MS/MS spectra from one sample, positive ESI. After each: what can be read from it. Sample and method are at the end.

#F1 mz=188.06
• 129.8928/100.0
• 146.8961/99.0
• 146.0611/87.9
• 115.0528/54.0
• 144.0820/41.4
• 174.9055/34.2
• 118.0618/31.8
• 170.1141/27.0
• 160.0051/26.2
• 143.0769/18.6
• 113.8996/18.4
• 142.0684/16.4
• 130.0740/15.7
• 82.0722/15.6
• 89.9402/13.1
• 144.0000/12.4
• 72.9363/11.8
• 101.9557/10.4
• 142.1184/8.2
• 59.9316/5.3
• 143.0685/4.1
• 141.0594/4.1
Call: Likely inorganic or metal-containing ion. A better scan would help confirm this. RT = 288 s

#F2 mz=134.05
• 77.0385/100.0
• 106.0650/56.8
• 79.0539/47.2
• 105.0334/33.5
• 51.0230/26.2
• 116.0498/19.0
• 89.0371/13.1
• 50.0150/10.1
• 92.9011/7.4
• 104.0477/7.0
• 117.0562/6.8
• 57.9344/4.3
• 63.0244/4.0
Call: Likely inorganic or metal-containing ion. A better scan would help confirm this. RT = 288 s

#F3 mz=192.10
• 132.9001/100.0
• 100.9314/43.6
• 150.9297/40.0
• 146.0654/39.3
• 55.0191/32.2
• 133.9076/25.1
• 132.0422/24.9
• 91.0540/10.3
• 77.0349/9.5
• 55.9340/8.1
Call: Likely inorganic or metal-containing ion. A better scan would help confirm this. RT = 288 s

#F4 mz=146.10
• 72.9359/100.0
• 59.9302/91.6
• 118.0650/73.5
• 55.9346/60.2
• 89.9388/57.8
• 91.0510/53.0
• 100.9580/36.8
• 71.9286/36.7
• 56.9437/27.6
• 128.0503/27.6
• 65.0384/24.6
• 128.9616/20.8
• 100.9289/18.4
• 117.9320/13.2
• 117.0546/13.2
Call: Likely inorganic or metal-containing ion. A better scan would help confirm this. RT = 289 s

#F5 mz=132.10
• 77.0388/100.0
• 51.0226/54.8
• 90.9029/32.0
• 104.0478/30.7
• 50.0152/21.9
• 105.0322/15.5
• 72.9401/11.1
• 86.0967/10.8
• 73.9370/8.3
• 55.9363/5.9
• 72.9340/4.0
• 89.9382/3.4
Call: No annotation. RT = 289 s

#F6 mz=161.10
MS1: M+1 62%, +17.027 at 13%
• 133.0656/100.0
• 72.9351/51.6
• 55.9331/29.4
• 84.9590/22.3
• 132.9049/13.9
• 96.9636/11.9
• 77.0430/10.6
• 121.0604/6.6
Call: Likely inorganic or metal-containing ion. A better scan would help confirm this. RT = 289 s

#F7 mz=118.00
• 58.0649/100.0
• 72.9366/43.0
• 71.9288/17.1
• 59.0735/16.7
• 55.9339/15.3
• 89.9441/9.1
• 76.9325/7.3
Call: Likely inorganic or metal-containing ion. A better scan would help confirm this. RT = 289 s

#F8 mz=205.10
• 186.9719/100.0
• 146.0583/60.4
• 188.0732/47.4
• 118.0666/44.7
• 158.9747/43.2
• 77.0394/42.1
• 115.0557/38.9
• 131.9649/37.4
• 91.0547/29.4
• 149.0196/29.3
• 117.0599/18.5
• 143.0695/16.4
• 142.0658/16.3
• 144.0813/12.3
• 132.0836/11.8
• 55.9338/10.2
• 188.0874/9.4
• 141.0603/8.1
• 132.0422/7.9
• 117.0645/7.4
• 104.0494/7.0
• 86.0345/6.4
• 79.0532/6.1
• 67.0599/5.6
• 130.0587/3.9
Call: Small ions: 91.0547 C7H7+. RT = 289 s

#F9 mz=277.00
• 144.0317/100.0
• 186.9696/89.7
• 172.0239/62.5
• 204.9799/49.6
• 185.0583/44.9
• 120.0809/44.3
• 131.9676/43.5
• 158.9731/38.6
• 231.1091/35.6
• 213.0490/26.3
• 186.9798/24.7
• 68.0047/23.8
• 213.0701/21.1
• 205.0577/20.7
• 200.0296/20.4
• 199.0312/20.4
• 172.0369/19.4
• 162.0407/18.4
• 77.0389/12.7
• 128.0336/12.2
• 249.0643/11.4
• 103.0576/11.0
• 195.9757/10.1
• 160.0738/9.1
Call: Likely inorganic or metal-containing ion. A better scan would help confirm this. The spectrum may be mixed. RT = 289 s

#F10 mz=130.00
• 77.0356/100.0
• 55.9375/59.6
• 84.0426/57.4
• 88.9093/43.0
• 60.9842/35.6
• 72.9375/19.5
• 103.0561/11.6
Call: Likely inorganic or metal-containing ion. RT = 289 s

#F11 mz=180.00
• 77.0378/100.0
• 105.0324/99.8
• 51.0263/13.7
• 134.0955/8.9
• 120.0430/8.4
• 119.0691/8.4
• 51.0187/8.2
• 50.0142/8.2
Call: Likely inorganic or metal-containing ion. A better scan would help confirm this. RT = 289 s

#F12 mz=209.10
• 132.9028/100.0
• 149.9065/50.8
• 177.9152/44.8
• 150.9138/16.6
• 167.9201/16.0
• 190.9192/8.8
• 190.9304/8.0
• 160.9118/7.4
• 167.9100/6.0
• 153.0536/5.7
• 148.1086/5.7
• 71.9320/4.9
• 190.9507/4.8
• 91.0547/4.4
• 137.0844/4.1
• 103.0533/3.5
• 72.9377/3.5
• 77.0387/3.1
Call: Likely inorganic or metal-containing ion. RT = 290 s

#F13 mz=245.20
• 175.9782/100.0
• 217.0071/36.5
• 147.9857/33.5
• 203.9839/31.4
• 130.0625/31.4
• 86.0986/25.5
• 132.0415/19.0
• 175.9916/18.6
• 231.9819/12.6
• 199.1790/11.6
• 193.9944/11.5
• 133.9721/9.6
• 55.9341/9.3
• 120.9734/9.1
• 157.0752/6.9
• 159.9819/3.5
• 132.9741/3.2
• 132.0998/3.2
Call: Likely inorganic or metal-containing ion. RT = 290 s

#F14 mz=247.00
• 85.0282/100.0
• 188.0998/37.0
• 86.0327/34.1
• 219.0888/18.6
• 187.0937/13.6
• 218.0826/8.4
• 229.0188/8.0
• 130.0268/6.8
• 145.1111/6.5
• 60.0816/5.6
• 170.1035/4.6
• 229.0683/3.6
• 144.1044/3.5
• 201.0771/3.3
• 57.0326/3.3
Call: Likely inorganic or metal-containing ion. A better scan would help confirm this. RT = 290 s

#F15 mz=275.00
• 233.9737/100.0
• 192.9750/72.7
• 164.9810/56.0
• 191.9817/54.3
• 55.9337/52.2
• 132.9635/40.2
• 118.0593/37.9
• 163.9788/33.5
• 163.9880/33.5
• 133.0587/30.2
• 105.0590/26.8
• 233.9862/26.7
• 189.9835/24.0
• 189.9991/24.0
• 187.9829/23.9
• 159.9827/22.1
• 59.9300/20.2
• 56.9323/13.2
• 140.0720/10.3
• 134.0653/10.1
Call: Likely inorganic or metal-containing ion. A better scan would help confirm this. RT = 290 s

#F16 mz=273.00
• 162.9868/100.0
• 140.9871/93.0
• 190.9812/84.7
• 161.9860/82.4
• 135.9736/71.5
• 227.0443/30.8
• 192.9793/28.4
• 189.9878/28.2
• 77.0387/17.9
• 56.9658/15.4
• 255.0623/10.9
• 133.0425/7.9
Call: Likely inorganic or metal-containing ion. A better scan would help confirm this. RT = 290 s

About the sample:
Organism or sample type: Mus musculus
Mass spectrometer: ABI Sciex 5600 TripleTOF
Study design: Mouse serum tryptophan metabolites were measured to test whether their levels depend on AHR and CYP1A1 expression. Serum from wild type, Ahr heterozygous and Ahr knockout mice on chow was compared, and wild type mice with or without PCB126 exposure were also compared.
This injection: genotype: wild type; treatment: none (chow diet); material: serum; chromatography: Reversed phase; ACQUITY UPLC BEH C18 (100 x 2.1mm,1.7um)
Data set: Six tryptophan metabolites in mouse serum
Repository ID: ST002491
